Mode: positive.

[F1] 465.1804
strong (>30%): 188.0700 [C11H10NO2+]
medium (5-30%): 132.1014 [C6H14NO2+] 144.0797 [C10H10N+] 146.0589 [C9H8NO+] 159.0905 [C10H11N2+] 189.0730 205.0972 [C11H13N2O2+] 261.1440
weak (<5%): 170.0571 198.1108 244.1185
-> Ion formula probably C21H29N4O6S+. Eluted at 0.9 min.
Candidates for C21H28N4O6S [M+H]+, with the chance of each: CSCCC(NC(=O)C(N)CCC(=O)O)C(=O)NC(Cc1c[nH]c2ccccc12)C(=O)O, p=0.15; CSCCC(N)C(=O)NC(CCC(=O)O)C(=O)NC(Cc1c[nH]c2ccccc12)C(=O)O, p=0.10; not listed, p=0.75

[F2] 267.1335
strong (>30%): 120.0812 [C8H10N+ (C5H9NO4 lost)] 137.0594 [C8H9O2+ (C5H10N2O2 lost)] 146.0573
medium (5-30%): 85.0295 [C4H5O2+ (C9H14N2O2 lost)] 94.0711 122.0368 132.0746 137.0861 144.0792 [C10H10N+ (C3H9NO4 lost)] 149.0117 149.0943 [C10H13O+ (C3H6N2O3 lost)] 152.0662 166.0854 [C9H12NO2+ (C4H7NO2 lost)] 179.0755 185.0656 188.0678 223.0475 250.1405
-> Ion formula probably C13H19N2O4+. This scan alone may not settle the call. Eluted at 0.9 min.

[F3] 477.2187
strong (>30%): 154.0487 [C7H8NO3+] 189.0870 [C7H13N2O4+] 197.1277 [C10H17N2O2+] 217.0813 [C8H13N2O5+] 243.1333 [C11H19N2O4+]
medium (5-30%): 102.0541 [C4H8NO2+] 126.0544 [C6H8NO2+] 129.0644 [C5H9N2O2+] 130.0684 132.1012 [C6H14NO2+] 144.0576 171.0770 [C7H11N2O3+] 199.0728 231.0950 236.1012 [C11H14N3O3+] 241.0791 328.1121 [C13H18N3O7+ (C6H15NO3 lost)] 346.1215 [C13H20N3O8+ (C6H13NO2 lost)]
-> Ion C19H33N4O10+, likely [M+H]+ of C19H32N4O10; structure open. This scan alone may not settle the call. Eluted at 1.1 min.

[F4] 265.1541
strong (>30%): 120.0805 [C8H10N+ (C6H11NO3 lost)]
medium (5-30%): 103.0534 [C8H7+ (C6H14N2O3 lost)] 107.0477 [C7H7O+ (C7H14N2O2 lost)] 121.0840
weak (<5%): 91.0552 93.0691 104.0571
-> [M+H]+ of C14H20N2O3; probably Phenylalanylvaline, CC(C)C(NC(=O)C(N)Cc1ccccc1)C(=O)O or a near isomer. Eluted at 1.3 min.
Candidates for C14H20N2O3 [M+H]+, with the chance of each: Phenylalanylvaline, CC(C)C(NC(=O)C(N)Cc1ccccc1)C(=O)O, p=0.38; not listed, p=0.62

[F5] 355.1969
strong (>30%): 113.0698 [C5H9N2O+] 116.0707 [C5H10NO2+] 152.0706 [C8H10NO2+] 195.1127 [C10H15N2O2+ (C6H12N2O3 lost)] 212.1382 [C10H18N3O2+ (C6H9NO3 lost)]
medium (5-30%): 110.0243 [C5H4NO2+] 110.0685 114.0553 [C5H8NO2+] 114.0747 141.0646 [C6H9N2O2+] 141.1040 153.1012 [C8H13N2O+] 158.0619 159.1157 [C12H15+ (C4H12N4O5 lost)] 198.1183 202.0574 213.1396 295.1291 [C14H19N2O5+ (C2H8N2 lost)]
-> Ion formula probably C16H27N4O5+. Eluted at 1.5 min.

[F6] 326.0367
strong (>30%): 233.0354 246.0425 [C10H8N5OS+ (CH4O2S lost)] 261.0309 279.9961 [C9H6N5O2S2+ (C2H6O lost)] 295.0192
medium (5-30%): 149.0083 232.0271 [C9H6N5OS+ (C2H6O2S lost)] 235.0358 237.9848 [C7H4N5OS2+ (C4H8O2 lost)] 251.9977 [C8H6N5OS2+ (C3H6O2 lost)] 260.0215 [C10H6N5O2S+ (CH6OS lost)] 264.0013 [C9H6N5OS2+ (C2H6O2 lost)] 265.0082 267.0257 279.0262 280.9939 308.0184 326.0376 [C11H12N5O3S2+ (precursor)]
-> Likely Urothion, CSc1c(C(O)CO)sc2nc3nc(N)[nH]c(=O)c3nc12 (C11H11N5O3S2, [M+H]+). This scan alone may not settle the call. Eluted at 1.5 min.
Candidates for C11H11N5O3S2 [M+H]+, with the chance of each: Urothion, CSc1c(C(O)CO)sc2nc3nc(N)[nH]c(=O)c3nc12, p=0.75; not listed, p=0.25

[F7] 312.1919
strong (>30%): 110.0718 [C5H8N3+] 221.1621 238.1650 248.1783 [C14H22N3O+ (CH2O2 + H2O lost)] 266.1846 [C14H24N3O2+ (CH2O2 lost)] 312.1933 [C15H26N3O4+ (precursor)]
medium (5-30%): 83.0489 [C5H7O+] 95.0638 105.0340 [C7H5O+] 133.0752 [C8H9N2+ (C7H17NO4 lost)] 149.0755 154.1221 [C9H16NO+ (C6H10N2O3 lost)] 194.1270 [C10H16N3O+ (C5H10O3 lost)] 199.1511 230.1666 [C14H20N3+ (CH6O4 lost)] 251.1685 267.1873 268.1967
-> Ion C15H26N3O4+, likely [M+H]+ of C15H25N3O4; structure open. This scan alone may not settle the call. Eluted at 1.6 min.

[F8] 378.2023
strong (>30%): 136.0739 [C8H10NO+]
medium (5-30%): 98.0928 116.0701 [C5H10NO2+] 119.0477 120.0829 144.1021 [C7H14NO2+] 147.0443 [C9H7O2+] 166.0624 188.0983 218.1170 [C13H16NO2+ (C6H12N2O3 lost)] 246.1117 [C14H16NO3+ (C5H12N2O2 lost)] 263.1368 [C14H19N2O3+ (C5H9NO2 lost)] 264.1414 280.1214
weak (<5%): 124.0791 137.0448 [C4H9O5+] 295.1817 334.1380 [C16H20N3O5+ (C3H8 lost)]
-> Ion C19H28N3O5+, likely [M+H]+ of C19H27N3O5; structure open. This scan alone may not settle the call. Eluted at 1.6 min.
Candidates for C19H27N3O5 [M+H]+, with the chance of each: Tyr-Val-Pro, CC(C)C(NC(=O)C(N)Cc1ccc(O)cc1)C(=O)N1CCCC1C(=O)O, p=0.19; Val-Tyr-Pro, CC(C)C(N)C(=O)NC(Cc1ccc(O)cc1)C(=O)N1CCCC1C(=O)O, p=0.10; not listed, p=0.71

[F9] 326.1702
strong (>30%): 280.1650 [C14H22N3O3+ (CH2O2 lost)]
medium (5-30%): 95.0600 [C5H7N2+] 110.0715 [C5H8N3+] 130.0871 [C6H12NO2+ (C9H12N2O3 lost)] 136.0758 [C8H10NO+ (C7H14N2O4 lost)] 146.0548 [C4H8N3O3+ (C11H16O2 lost)] 162.0160 [C3H4N3O5+ (C12H20 lost)] 209.0913 [C10H13N2O3+ (C5H11NO2 lost)] 233.0079 236.1750 [C13H22N3O+ (C2H2O4 lost)] 253.1529 [C13H21N2O3+ (C2H3NO2 lost)] 262.1534 [C14H20N3O2+ (CH2O2 + H2O lost)] 265.1538 [C14H21N2O3+ (CH3NO2 lost)] 281.1678 282.1786 [C14H24N3O3+ (CO2 lost)] 326.1737 [C15H24N3O5+ (precursor)]
weak (<5%): 130.0625 149.0091
-> Ion formula probably C15H24N3O5+. This scan alone may not settle the call. Eluted at 1.6 min.
Candidates for C15H23N3O5 [M+H]+, with the chance of each: O=C(O)CCCCCCCC(=O)NC(Cc1cnc[nH]1)C(=O)O (in silico), p=0.13; not listed, p=0.87

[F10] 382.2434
strong (>30%): 110.0712 [C5H8N3+] 178.1329 [C10H16N3+] 223.1547 [C11H19N4O+ (C7H13NO3 lost)]
medium (5-30%): 83.0586 [C4H7N2+] 138.0668 [C6H8N3O+] 139.0695 156.0821 [C11H10N+] 157.1000 [C12H13+] 206.1298 216.0980 [C8H14N3O4+ (C10H18N2 lost)] 251.1507 [C12H19N4O2+ (C6H13NO2 lost)] 320.1908 337.2023 338.2078 [C17H28N3O4+ (CH4N2 lost)]
weak (<5%): 136.0746 157.0644 [C11H9O+] 293.1861 [C16H25N2O3+ (C2H7N3O lost)] 339.2006 [C16H27N4O4+ (C2H5N lost)]
-> Ion C18H32N5O4+, likely [M+H]+ of C18H31N5O4; structure open. This scan alone may not settle the call. Eluted at 1.9 min.
Candidates for C18H31N5O4 [M+H]+, with the chance of each: CCC(C)C(NC(=O)C(NC(=O)C(N)Cc1cnc[nH]1)C(C)CC)C(=O)O, p=0.05; CC(C)CC(NC(=O)C(CC(C)C)NC(=O)C(N)Cc1cnc[nH]1)C(=O)O, p=0.04; CCC(C)C(NC(=O)C(N)Cc1cnc[nH]1)C(=O)NC(CC(C)C)C(=O)O, p=0.04; CCC(C)C(NC(=O)C(CC(C)C)NC(=O)C(N)Cc1cnc[nH]1)C(=O)O, p=0.03; not listed, p=0.84

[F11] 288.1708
strong (>30%): 156.0802 [C11H10N+ (C5H12N2O2 lost)] 168.0794 [C12H10N+ (C4H12N2O2 lost)] 183.0914 [C12H11N2+ (C4H11NO2 lost)] 229.0959 [C13H13N2O2+ (C3H9N lost)]
medium (5-30%): 128.0652 129.0755 144.0815 [C10H10N+ (C6H12N2O2 lost)] 157.0837 167.0685 169.0771 [C11H9N2+ (C5H13NO2 lost)] 184.0947 185.1027 230.0971
weak (<5%): 84.0830 116.0696 [C5H10NO2+ (C11H12N2 lost)] 139.0526 170.0845 186.1090
-> Ion formula probably C16H22N3O2+. Eluted at 2.0 min.

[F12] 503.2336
strong (>30%): 197.1288 [C10H17N2O2+] 215.1010 [C9H15N2O4+] 243.0964 [C10H15N2O5+]
medium (5-30%): 128.0665 132.0980 141.0689 [C11H9+] 165.1037 [C9H13N2O+] 171.0716 173.1292 [C8H17N2O2+] 185.0908 [C8H13N2O3+] 199.0671 202.0819 [C7H12N3O4+] 204.0560 216.1037 241.0815 [C10H13N2O5+] 285.0962 [C13H17O7+] 316.0941 373.1473
-> Ion C21H35N4O10+, likely [M+H]+ of C21H34N4O10; structure open. This scan alone may not settle the call. Eluted at 2.2 min.

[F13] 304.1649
strong (>30%): 132.0796 [C9H10N+ (C7H12N2O3 lost)] 144.0800 [C10H10N+ (C6H12N2O3 lost)] 159.0907 [C10H11N2+ (C6H11NO3 lost)]
medium (5-30%): 118.0625 130.0652 [C9H8N+ (C7H14N2O3 lost)] 142.0648 [C10H8N+ (C6H14N2O3 lost)] 145.0825 146.0593 [C9H8NO+ (C7H14N2O2 lost)] 160.0932 170.0598 [C11H8NO+ (C5H14N2O2 lost)] 188.0699 [C11H10NO2+ (C5H12N2O lost)]
weak (<5%): 98.0597 110.0695 [C5H8N3+ (C11H14O3 lost)] 117.0588 133.0846 143.0705 158.0831 287.1383 [C16H19N2O3+ (NH3 lost)]
-> Tentatively tryptophylvaline, CC(C)C(NC(=O)C(N)Cc1c[nH]c2ccccc12)C(=O)O or a related isomer (C16H21N3O3, [M+H]+). Eluted at 2.4 min.
Candidates for C16H21N3O3 [M+H]+, with the chance of each: tryptophylvaline, CC(C)C(NC(=O)C(N)Cc1c[nH]c2ccccc12)C(=O)O, p=0.51; not listed, p=0.49

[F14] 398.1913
strong (>30%): 334.1758 [C17H24N3O4+ (CH2O2 + H2O lost)] 352.1856 [C17H26N3O5+ (CH2O2 lost)] 398.1917 [C18H28N3O7+ (precursor)]
medium (5-30%): 316.1654 [C17H22N3O3+ (CH6O4 lost)] 317.1477 [C17H21N2O4+ (CH7NO3 lost)] 335.1769 337.1749 [C17H25N2O5+ (CH3NO2 lost)] 353.1878
weak (<5%): 110.0732 207.1187 244.1376 307.1636 [C16H23N2O4+ (C2H5NO3 lost)] 318.1754 319.1669 325.1763 336.1837 354.1972
-> Ion formula probably C18H28N3O7+. Eluted at 2.4 min.

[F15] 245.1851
strong (>30%): 86.0969 [C5H12N+ (C7H13NO3 lost)]
medium (5-30%): 87.1024 96.0736 103.0585 105.0709 [C8H9+ (C4H16N2O3 lost)] 110.0686 110.0818 113.0971 [C7H13O+ (C5H12N2O2 lost)] 116.0710 [C5H10NO2+ (C7H15NO lost)] 143.0253 170.0972 175.0673 189.0574 193.1033 197.0948 199.0538 228.0340 239.0134
-> Ion formula probably C12H25N2O3+. Eluted at 2.5 min.

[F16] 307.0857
strong (>30%): 120.0443 [C7H6NO+ (C6H9N3O2S lost)] 123.0793 [C8H11O+ (C5H4N4O2S lost)] 124.0847 184.0047 186.0315 204.0446 [C6H10N3O3S+ (C7H5N lost)] 213.1136 [C12H13N4+ (CH2O3S lost)] 241.1081 [C13H13N4O+ (H2O2S lost)] 307.0853 [C13H15N4O3S+ (precursor)]
medium (5-30%): 96.0691 122.0733 125.0900 136.0386 [C7H6NO2+ (C6H9N3OS lost)] 138.0636 169.1004 185.0980 195.0511 [C7H7N4O3+ (C6H8S lost)] 242.1147
-> Ion C13H15N4O3S+, likely [M+H]+ of C13H14N4O3S; structure open. Class: Benzene and substituted derivatives. Eluted at 2.6 min.
Candidates for C13H14N4O3S [M+H]+, with the chance of each: formylsulfamethin, Cc1cc(NS(=O)(=O)c2ccc(NC=O)cc2)nc(C)n1, p=0.19; Cc1cc(C)nc(NS(=O)(=O)c2ccc(NC=O)cc2)n1, p=0.12; C=Nc1ccc(S(=O)(=O)Nc2nc(C)cc(C)n2)cc1O (in silico), p=0.11; 4-[(4,6-dimethylpyrimidin-2-yl)sulfamoyl]benzamide, Cc1cc(C)nc(NS(=O)(=O)c2ccc(C(N)=O)cc2)n1, p=0.05; not listed, p=0.53

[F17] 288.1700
strong (>30%): 156.0804 [C11H10N+ (C5H12N2O2 lost)] 168.0810 [C12H10N+ (C4H12N2O2 lost)] 183.0912 [C12H11N2+ (C4H11NO2 lost)]
medium (5-30%): 129.0674 [C5H9N2O2+ (C11H13N lost)] 144.0824 157.0834 167.0729 169.0780 184.0928 229.0970 [C13H13N2O2+ (C3H9N lost)] 230.0991
weak (<5%): 91.0530 155.0721 166.0641 170.0976 182.0855 185.1030 189.0873
-> Ion formula probably C16H22N3O2+. Eluted at 2.6 min.

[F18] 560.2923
strong (>30%): 128.0698 [C6H10NO2+] 227.1391 [C11H19N2O3+] 255.1320 324.1572 [C15H22N3O5+] 342.1642
medium (5-30%): 98.0956 [C6H12N+] 120.0794 [C8H10N+] 173.1263 184.0720 [C7H10N3O3+] 199.1466 [C15H19+] 201.1221 [C9H17N2O3+] 213.0894 [C14H13O2+] 225.0845 228.1428 256.1357 325.1514 343.1681 409.2436
-> Ion C24H42N5O10+, likely [M+H]+ of C24H41N5O10; structure open. Eluted at 2.6 min.

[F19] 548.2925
strong (>30%): 173.1276 [C8H17N2O2+] 201.1216
medium (5-30%): 105.0661 [C3H9N2O2+] 147.0751 [C5H11N2O3+] 171.0756 [C7H11N2O3+] 183.1168 [C14H15+] 203.1039 213.0887 215.1411 216.0963 [C8H14N3O4+] 217.0812 [C8H13N2O5+] 229.1175 [C10H17N2O4+] 231.1002 [C14H15O3+] 234.1093 284.1604 [C13H22N3O4+] 302.1705 [C13H24N3O5+] 348.1759 447.2229
-> Ion C23H42N5O10+, likely [M+H]+ of C23H41N5O10; structure open. This scan alone may not settle the call. Eluted at 2.7 min.

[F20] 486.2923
strong (>30%): 185.1268 215.1375 [C10H19N2O3+]
medium (5-30%): 157.0967 [C7H13N2O2+] 157.1352 183.1476 185.0911 [C8H13N2O3+] 187.1067 [C8H15N2O3+] 195.0878 201.1189 213.1267 [C15H17O+] 216.1394 227.1031 [C10H15N2O4+] 229.1516 [C11H21N2O3+] 245.1111 253.1173 [C12H17N2O4+] 257.1171 [C16H17O3+] 259.0653 [C8H11N4O6+] 302.1726 [C13H24N3O5+ (C9H16N2O2 lost)]
-> Ion C22H40N5O7+, likely [M+H]+ of C22H39N5O7; structure open. This scan alone may not settle the call. Eluted at 2.7 min.
Candidates for C22H39N5O7 [M+H]+, with the chance of each: CC(C)CC(N)C(=O)NC(C)C(=O)NC(CO)C(=O)N1CCCC1C(=O)NC(C(=O)O)C(C)C (in silico), p=0.08; CC(C)CC(NC(=O)C(C)N)C(=O)NC(CO)C(=O)N1CCCC1C(=O)NC(C(=O)O)C(C)C (in silico), p=0.03; not listed, p=0.89

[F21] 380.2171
strong (>30%): 120.0811 [C8H10N+]
medium (5-30%): 84.0813 [C5H10N+] 86.0957 [C5H12N+] 110.0700 [C5H8N3+] 136.0764 [C8H10NO+] 147.1114 [C6H15N2O2+] 170.0610 [C11H8NO+] 175.1184 179.1242 181.0977 [C9H13N2O2+ (C10H17NO3 lost)] 188.1440 [C13H18N+ (C6H12N2O5 lost)] 208.1245 215.1121 217.0973 [C12H13N2O2+ (C7H17NO3 lost)] 221.1365 228.0337 233.1613 248.1352
-> Ion formula probably C19H30N3O5+. This scan alone may not settle the call. Eluted at 2.7 min.
Candidates for C19H29N3O5 [M+H]+, with the chance of each: Phe-Thr-Ile, CCC(C)C(NC(=O)C(NC(=O)C(N)Cc1ccccc1)C(C)O)C(=O)O, p=0.13; Phe-Thr-Leu, CC(C)CC(NC(=O)C(NC(=O)C(N)Cc1ccccc1)C(C)O)C(=O)O, p=0.06; Leu-Phe-Thr, CC(C)CC(N)C(=O)NC(Cc1ccccc1)C(=O)NC(C(=O)O)C(C)O, p=0.06; Phe-Ile-Thr, CCC(C)C(NC(=O)C(N)Cc1ccccc1)C(=O)NC(C(=O)O)C(C)O, p=0.05; Leu-Thr-Phe, CC(C)CC(N)C(=O)NC(C(=O)NC(Cc1ccccc1)C(=O)O)C(C)O, p=0.04; not listed, p=0.66

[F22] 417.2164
strong (>30%): 116.0690 120.0805 [C8H10N+] 173.0914 [C7H13N2O3+] 217.1341 [C13H17N2O+] 270.1434 [C12H20N3O4+ (C9H9NO lost)] 276.1949 [C17H26NO2+ (C4H3N3O3 lost)] 357.2502
medium (5-30%): 86.0968 [C5H12N+] 110.0731 111.0567 [C5H7N2O+] 155.0841 [C12H11+] 197.1279 [C10H17N2O2+] 213.1010 [C13H13N2O+] 215.1388 [C10H19N2O3+] 225.1214 271.1472 339.2263 417.2194
-> Ion formula probably C21H29N4O5+. Eluted at 2.7 min.
Candidates for C21H28N4O5 [M+H]+, with the chance of each: NC(Cc1ccccc1)C(=O)N1CCCC1C(=O)NCC(=O)N1CCCC1C(=O)O, p=0.28; O=C(O)CNC(=O)C1CCCN1C(=O)C(Cc1ccccc1)NC(=O)C1CCCN1, p=0.08; O=C(NC(Cc1ccccc1)C(=O)NCC(=O)N1CCCC1C(=O)O)C1CCCN1 (in silico), p=0.05; not listed, p=0.59

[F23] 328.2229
strong (>30%): 116.0713 [C5H10NO2+] 167.1521 [C10H19N2+ (C6H11NO4 lost)] 182.0510 208.0289 213.1601 [C11H21N2O2+ (C5H9NO2 lost)]
medium (5-30%): 100.0762 [C5H10NO+] 120.0831 130.0839 146.0585 [C9H8NO+ (C7H22N2O3 lost)] 155.1550 [C9H19N2+ (C7H11NO4 lost)] 165.0194 [C8H5O4+ (C8H25N3 lost)] 166.0608 [C7H8N3O2+ (C9H22O2 lost)] 168.1363 [C10H18NO+ (C6H12N2O3 lost)] 195.1464 196.1303 [C6H18N3O4+ (C10H12 lost)] 229.1534 [C11H21N2O3+ (C5H9NO lost)] 231.1699 [C11H23N2O3+ (C5H7NO lost)] 311.1919
-> Ion formula probably C16H30N3O4+. Eluted at 2.8 min.
Candidates for C16H29N3O4 [M+H]+, with the chance of each: CCCCNC(=O)N(CCCC)CC(=O)N1CCCC1C(=O)O, p=0.08; Ile-Val-Pro, CCC(C)C(N)C(=O)NC(C(=O)N1CCCC1C(=O)O)C(C)C, p=0.07; Val-Leu-Pro, CC(C)CC(NC(=O)C(N)C(C)C)C(=O)N1CCCC1C(=O)O, p=0.06; Leu-Val-Pro, CC(C)CC(N)C(=O)NC(C(=O)N1CCCC1C(=O)O)C(C)C, p=0.04; not listed, p=0.75

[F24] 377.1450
strong (>30%): 243.0877
medium (5-30%): 110.0703 [C5H8N3+] 112.0204 116.0692 120.0789 [C8H10N+] 121.0834 129.1019 [C6H13N2O+] 130.0633 [C9H8N+] 147.1118 [C6H15N2O2+] 172.0863 [C10H10N3+] 175.0854 [C10H11N2O+] 175.1220 [C11H15N2+] 244.1650 248.1614 263.1372 285.1135 343.1412 359.1333 [C17H19N4O5+ (H2O lost)]
-> Tentatively Riboflavin, Cc1cc2nc3c(=O)[nH]c(=O)nc-3n(CC(O)C(O)C(O)CO)c2cc1C (C17H20N4O6, [M+H]+). Eluted at 2.8 min.
Candidates for C17H20N4O6 [M+H]+, with the chance of each: Riboflavin, Cc1cc2nc3c(=O)[nH]c(=O)nc-3n(CC(O)C(O)C(O)CO)c2cc1C, p=0.58; Cc1ccc2c(nc3c(=O)[nH]c(=O)nc-3n2CC(O)C(O)C(O)CO)c1C, p=0.12; not listed, p=0.30

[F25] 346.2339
strong (>30%): 187.1424 [C9H19N2O2+ (C7H13NO3 lost)]
medium (5-30%): 86.0926 100.0778 101.0721 [C4H9N2O+] 120.0811 [C8H10N+] 142.1221 [C8H16NO+] 143.1171 [C7H15N2O+] 167.1157 [C9H15N2O+ (C7H17NO4 lost)] 188.1459 191.0779 191.1233 203.1138 210.0584 214.1139 223.0817 251.0664 306.1825 344.1562
-> Ion C16H32N3O5+, likely [M+H]+ of C16H31N3O5; structure open. This scan alone may not settle the call. Eluted at 2.9 min.
Candidates for C16H31N3O5 [M+H]+, with the chance of each: Thr-Ile-Leu, CCC(C)C(NC(=O)C(N)C(C)O)C(=O)NC(CC(C)C)C(=O)O, p=0.08; Thr-Ile-Ile, CCC(C)C(NC(=O)C(NC(=O)C(N)C(C)O)C(C)CC)C(=O)O, p=0.06; Thr-Leu-Ile, CCC(C)C(NC(=O)C(CC(C)C)NC(=O)C(N)C(C)O)C(=O)O, p=0.04; Thr-Leu-Leu, CC(C)CC(NC(=O)C(CC(C)C)NC(=O)C(N)C(C)O)C(=O)O, p=0.04; not listed, p=0.78

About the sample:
Species: Mus musculus
MS platform: impact
Sample metadata: material: caecum tissue; method: C18 RP-UHPLC, Bruker Maxis Impact, positive ESI; extract: methanol-water (1:1); health: healthy
Title: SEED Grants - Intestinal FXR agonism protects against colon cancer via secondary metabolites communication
